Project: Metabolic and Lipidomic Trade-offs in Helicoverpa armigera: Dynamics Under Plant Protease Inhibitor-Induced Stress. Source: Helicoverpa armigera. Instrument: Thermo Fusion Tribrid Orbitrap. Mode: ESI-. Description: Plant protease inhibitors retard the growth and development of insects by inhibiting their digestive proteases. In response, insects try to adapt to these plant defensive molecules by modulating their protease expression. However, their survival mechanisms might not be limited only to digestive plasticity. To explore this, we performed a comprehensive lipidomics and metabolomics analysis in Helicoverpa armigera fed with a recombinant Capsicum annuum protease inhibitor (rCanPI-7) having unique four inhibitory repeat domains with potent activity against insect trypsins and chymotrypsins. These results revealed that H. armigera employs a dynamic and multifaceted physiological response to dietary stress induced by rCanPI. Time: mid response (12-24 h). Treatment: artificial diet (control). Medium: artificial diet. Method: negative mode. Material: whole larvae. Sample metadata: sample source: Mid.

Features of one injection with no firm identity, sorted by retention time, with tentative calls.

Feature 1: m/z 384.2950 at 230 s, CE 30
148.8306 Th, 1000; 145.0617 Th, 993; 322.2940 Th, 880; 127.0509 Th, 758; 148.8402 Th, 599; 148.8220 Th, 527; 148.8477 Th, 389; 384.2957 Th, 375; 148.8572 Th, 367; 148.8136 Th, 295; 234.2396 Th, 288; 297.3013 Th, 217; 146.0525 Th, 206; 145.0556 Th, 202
Ion formula C21H39N2O4-; adduct and structure open. The selected precursor is its M+1 isotope peak.

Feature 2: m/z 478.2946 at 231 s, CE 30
281.2487 Th, 1000 = C18H33O2-; 196.0380 Th, 64 = C5H11NO5P-
A weak lead: LPE 18:1, C23H46NO7P, [M-H]-.

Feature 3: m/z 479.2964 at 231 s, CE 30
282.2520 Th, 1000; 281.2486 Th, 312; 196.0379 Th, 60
Ion formula C23H45NO7P-; adduct and structure open. The selected precursor is its M+1 isotope peak.

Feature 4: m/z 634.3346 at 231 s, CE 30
112.9855 Th, 1000 = C2H2NaO4-; 281.2486 Th, 56 = C18H33O2-
Ion formula probably C28H54NNaO11P-. Another ion of the same compound would help confirm this.

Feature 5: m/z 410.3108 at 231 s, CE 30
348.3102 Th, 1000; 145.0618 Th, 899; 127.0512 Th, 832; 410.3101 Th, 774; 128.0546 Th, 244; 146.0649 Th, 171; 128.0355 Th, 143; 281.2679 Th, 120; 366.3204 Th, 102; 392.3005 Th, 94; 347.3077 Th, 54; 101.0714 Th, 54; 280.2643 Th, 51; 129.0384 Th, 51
Ion formula C23H41N2O4-; adduct and structure open. Class: Carboxylic acids and derivatives. The selected precursor is its M+1 isotope peak.

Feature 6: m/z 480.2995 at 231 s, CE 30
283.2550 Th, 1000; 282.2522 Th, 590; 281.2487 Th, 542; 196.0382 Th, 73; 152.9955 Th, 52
A weak lead: LPE 18:1, C23H46NO7P, [M-H]-. The selected precursor is its M+2 isotope peak.

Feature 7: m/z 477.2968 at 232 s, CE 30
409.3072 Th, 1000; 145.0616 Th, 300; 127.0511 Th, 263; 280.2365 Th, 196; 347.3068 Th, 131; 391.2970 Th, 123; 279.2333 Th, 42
Losses from the precursor: C3H2O3 to 391.2970. Ranked ion formulas (unconfirmed): C26H41N2O6-, score 0.55. The first would be C26H42N2O6 as [M-H]-. Assuming C26H41N2O6-: assigned ions: 391.2970 C23H39N2O3-, 347.3068 C22H39N2O-, 279.2333 C18H31O2-, 145.0616 C5H9N2O3-, 127.0511 C5H7N2O2-. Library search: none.

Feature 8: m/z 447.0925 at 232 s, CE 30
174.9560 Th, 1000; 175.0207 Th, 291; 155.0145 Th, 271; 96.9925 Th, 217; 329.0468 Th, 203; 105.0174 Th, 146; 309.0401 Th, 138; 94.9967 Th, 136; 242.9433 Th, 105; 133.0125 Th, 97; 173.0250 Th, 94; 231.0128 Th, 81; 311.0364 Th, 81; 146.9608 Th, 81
Likely inorganic or metal-containing ion. This scan alone may not settle the call.

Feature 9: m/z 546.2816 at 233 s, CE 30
281.2485 Th, 1000 = C18H33O2-; 478.2938 Th, 176 = C23H45NO7P-; 196.0378 Th, 61
A weak lead: LPE 18:1, C23H46NO7P, [M-H+HCOONa]-. Another ion of the same compound would help confirm this.

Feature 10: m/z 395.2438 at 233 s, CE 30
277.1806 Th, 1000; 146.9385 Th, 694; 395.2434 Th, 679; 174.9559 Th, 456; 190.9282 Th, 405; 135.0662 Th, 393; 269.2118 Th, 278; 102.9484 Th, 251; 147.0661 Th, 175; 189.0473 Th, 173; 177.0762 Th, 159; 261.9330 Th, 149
Ion formula C22H35O6-; adduct and structure open. May be an in-source fragment.

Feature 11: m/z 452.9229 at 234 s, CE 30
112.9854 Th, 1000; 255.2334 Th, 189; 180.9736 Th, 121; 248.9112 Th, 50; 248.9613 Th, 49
Likely inorganic or metal-containing ion.

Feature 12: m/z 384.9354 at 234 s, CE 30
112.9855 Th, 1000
Likely inorganic or metal-containing ion.

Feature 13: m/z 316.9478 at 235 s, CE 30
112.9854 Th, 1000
Likely inorganic or metal-containing ion.

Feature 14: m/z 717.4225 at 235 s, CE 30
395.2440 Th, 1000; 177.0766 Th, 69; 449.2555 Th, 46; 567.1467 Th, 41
Ranked ion formulas (unconfirmed): C40H61O11-, score 0.74. Assuming C40H61O11-: peaks explained: 449.2555 C25H37O7-, 395.2440 C22H35O6-, 177.0766 C7H13O5-. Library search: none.

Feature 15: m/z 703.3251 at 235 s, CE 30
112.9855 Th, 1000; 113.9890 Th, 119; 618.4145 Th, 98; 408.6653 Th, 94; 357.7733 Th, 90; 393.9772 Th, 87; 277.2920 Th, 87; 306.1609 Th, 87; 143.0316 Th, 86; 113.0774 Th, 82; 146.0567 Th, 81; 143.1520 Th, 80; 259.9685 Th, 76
Ranked ion formulas (unconfirmed): C40H46ClF2N4O3-, score 0.83. The first would be C40H47ClF2N4O3 as [M-H]-. Assuming C40H46ClF2N4O3-: fragment formulas: 306.1609 C19H20N3O-, 146.0567 C4H8N3O3-, 143.0316 C7H5F2O-, 113.0774 C7H10F-. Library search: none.

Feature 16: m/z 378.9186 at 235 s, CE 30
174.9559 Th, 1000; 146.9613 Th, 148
Likely inorganic or metal-containing ion.

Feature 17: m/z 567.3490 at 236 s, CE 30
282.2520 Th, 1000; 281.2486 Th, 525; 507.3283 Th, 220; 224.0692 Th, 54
Ion formula C27H53NO9P-; adduct and structure open. The selected precursor is its M+1 isotope peak.

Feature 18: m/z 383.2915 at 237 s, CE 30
321.2911 Th, 1000 = C20H37N2O-; 127.0512 Th, 851 = C5H7N2O2-; 145.0618 Th, 827 = C5H9N2O3-; 383.2916 Th, 517 = precursor; 254.2495 Th, 356 = C16H32NO-; 128.0349 Th, 134 = C5H6NO3-; 365.2822 Th, 85 = C21H37N2O3-; 109.0402 Th, 66 = C5H5N2O-; 104.0584 Th, 62; 75.0084 Th, 60 = C2H3O3-; 77.9923 Th, 59; 134.9498 Th, 57; 329.2054 Th, 56; 86.0577 Th, 47
Likely Gln-C16:0, CCCCCCCCCCCCCCCC(=O)NC(CCC(N)=O)C(=O)O or a close isomer (C21H40N2O4, [M-H]-). Class: Carboxylic acids and derivatives.
Chance of each structure for C21H40N2O4 [M-H]-: Gln-C16:0, CCCCCCCCCCCCCCCC(=O)NC(CCC(N)=O)C(=O)O 0.85; something else 0.15

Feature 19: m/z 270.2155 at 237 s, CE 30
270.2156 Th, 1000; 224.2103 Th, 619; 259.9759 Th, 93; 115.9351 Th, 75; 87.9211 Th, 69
Ion formula C16H29O3-; adduct and structure open. The selected precursor is its M+1 isotope peak.

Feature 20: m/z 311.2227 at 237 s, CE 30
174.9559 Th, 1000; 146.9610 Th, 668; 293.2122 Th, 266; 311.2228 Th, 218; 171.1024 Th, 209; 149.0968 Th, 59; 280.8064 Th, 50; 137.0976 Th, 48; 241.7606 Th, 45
Ion formula probably C18H31O4-. Much of the strong signal is not assigned to this ion.

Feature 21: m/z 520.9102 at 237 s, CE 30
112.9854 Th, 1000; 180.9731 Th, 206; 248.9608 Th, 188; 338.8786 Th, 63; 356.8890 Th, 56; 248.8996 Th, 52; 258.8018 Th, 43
Likely inorganic or metal-containing ion.

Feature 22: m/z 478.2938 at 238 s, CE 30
281.2486 Th, 1000 = C18H33O2-; 196.0379 Th, 55 = C5H11NO5P-
A weak lead: LPE 18:1, C23H46NO7P, [M-H]-.

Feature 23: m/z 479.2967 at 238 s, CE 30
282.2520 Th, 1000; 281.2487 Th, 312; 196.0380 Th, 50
Ion formula C23H45NO7P-; adduct and structure open. The selected precursor is its M+1 isotope peak.

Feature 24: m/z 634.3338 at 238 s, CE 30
112.9854 Th, 1000 = C2H2NaO4-; 281.2483 Th, 41 = C18H33O2-
Ion formula probably C28H54NNaO11P-. Another ion of the same compound would help confirm this.

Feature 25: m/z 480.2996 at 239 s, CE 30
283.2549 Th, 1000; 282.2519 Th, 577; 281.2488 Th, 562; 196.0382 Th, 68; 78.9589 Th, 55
Ion formula C23H45NO7P-; adduct and structure open. The selected precursor is its M+2 isotope peak.

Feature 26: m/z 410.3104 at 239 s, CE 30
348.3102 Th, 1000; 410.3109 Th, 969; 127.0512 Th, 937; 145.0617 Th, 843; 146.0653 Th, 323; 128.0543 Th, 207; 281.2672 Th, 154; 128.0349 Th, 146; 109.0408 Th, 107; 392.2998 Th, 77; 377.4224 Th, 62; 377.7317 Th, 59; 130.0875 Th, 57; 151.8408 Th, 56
Ion formula C23H41N2O4-; adduct and structure open. Class: Carboxylic acids and derivatives. The selected precursor is its M+1 isotope peak.

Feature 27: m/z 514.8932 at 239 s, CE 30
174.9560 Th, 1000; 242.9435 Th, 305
Likely inorganic or metal-containing ion.

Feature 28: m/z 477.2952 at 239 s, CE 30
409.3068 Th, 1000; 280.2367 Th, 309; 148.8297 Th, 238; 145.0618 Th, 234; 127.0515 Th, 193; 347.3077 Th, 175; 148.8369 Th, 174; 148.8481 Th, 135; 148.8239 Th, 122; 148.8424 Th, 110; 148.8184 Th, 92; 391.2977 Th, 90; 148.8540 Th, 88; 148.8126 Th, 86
No formula scored well. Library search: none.

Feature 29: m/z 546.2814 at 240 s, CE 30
281.2486 Th, 1000 = C18H33O2-; 478.2937 Th, 133; 196.0378 Th, 52
Probably LPE 18:1, C23H46NO7P, as [M-H+HCOONa]-. Another ion of the same compound would help confirm this.
